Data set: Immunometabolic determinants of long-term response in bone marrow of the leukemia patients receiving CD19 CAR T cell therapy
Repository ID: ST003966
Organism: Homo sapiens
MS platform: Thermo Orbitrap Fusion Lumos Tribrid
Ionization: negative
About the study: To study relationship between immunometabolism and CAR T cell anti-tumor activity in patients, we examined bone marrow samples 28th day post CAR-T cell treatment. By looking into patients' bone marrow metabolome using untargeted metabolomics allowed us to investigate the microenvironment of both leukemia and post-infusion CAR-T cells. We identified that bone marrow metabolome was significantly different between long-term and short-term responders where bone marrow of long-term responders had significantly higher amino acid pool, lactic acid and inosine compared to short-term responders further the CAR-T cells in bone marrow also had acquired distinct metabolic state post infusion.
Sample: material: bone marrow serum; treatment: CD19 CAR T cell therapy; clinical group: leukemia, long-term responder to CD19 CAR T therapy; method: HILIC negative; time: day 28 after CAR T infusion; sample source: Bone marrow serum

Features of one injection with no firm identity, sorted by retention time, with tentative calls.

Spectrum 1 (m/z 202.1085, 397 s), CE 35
116.9280  1; 59.0134  100 (C2H3O2- (C7H13NO2 lost))
ID: Likely formula C9H17NO4 ([M-H]-, ion C9H16NO4-). (p = 0.88)

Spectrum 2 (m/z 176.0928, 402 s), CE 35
59.0134  100 (C2H3O2- (C5H11NO2 lost))
ID: The ion is C7H14NO4-. Another ion of the same compound would help confirm this. (p = 0.96)

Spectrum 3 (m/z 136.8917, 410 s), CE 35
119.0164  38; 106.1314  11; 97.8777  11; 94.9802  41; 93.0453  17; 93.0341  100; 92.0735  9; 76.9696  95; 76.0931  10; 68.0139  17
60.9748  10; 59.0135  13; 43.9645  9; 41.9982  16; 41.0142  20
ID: No annotation.
